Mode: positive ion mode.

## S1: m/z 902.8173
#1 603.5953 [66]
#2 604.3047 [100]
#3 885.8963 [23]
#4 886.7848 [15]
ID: The ion is C57H108NO6+. Much of the strong signal is not assigned to this ion. Elutes at 28.1 min.

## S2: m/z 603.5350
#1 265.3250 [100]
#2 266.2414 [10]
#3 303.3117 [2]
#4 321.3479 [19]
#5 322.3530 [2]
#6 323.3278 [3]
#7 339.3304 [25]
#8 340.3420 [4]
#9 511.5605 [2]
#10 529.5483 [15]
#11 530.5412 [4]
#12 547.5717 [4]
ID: Best ion formula, uncertain: C39H71O4+. Much of the strong signal is not assigned to this ion. Elutes at 28.1 min.

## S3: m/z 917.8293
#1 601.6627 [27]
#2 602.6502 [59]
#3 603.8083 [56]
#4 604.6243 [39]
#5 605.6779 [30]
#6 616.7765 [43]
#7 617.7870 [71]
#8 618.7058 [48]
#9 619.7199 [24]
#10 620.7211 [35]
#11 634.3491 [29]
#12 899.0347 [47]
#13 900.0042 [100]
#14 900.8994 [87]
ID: Best ion formula, uncertain: C57H109N2O6+. This scan alone may not settle the call. Elutes at 28.2 min.

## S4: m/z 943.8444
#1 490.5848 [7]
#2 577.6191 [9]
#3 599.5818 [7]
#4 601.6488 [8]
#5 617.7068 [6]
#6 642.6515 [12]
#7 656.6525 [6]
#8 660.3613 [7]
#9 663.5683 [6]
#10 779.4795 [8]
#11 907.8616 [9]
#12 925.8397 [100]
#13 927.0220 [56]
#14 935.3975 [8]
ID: Best ion formula, uncertain: C59H111N2O6+. Another ion of the same compound would help confirm this. Elutes at 28.2 min.

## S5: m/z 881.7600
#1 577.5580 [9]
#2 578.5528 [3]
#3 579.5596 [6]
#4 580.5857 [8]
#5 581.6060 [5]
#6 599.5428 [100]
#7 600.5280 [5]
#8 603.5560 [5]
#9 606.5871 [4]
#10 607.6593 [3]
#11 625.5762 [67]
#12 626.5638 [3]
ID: Likely formula C55H102O6 ([M+Na]+, ion C55H102NaO6+). Class: Glycerolipids. This scan alone may not settle the call. Elutes at 28.2 min.
Assigned peaks: 577.5580: C38H73O3+; 599.5428: C40H71O3+; 603.5560: C36H75O6+; 625.5762: C39H77O5+

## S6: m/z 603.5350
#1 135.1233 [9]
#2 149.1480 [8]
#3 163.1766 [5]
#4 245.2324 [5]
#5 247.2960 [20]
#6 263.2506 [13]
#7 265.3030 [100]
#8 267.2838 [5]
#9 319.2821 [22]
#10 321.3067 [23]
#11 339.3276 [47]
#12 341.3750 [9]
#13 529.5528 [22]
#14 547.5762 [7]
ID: The ion is C39H71O4+. This scan alone may not settle the call. Elutes at 28.3 min.

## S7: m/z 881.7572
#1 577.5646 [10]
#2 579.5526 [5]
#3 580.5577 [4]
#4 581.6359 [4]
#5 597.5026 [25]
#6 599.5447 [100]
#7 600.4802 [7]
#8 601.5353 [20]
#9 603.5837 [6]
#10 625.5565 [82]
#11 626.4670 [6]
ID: The ion is C55H102NaO6+. This scan alone may not settle the call. Elutes at 28.3 min.

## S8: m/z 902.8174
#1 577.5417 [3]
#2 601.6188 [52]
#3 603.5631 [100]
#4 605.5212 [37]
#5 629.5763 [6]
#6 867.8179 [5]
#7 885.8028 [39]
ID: Best ion formula, uncertain: C57H108NO6+. Elutes at 28.4 min.

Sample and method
Species: Homo sapiens
Mass spectrometer: LTQ Velos ETD
Run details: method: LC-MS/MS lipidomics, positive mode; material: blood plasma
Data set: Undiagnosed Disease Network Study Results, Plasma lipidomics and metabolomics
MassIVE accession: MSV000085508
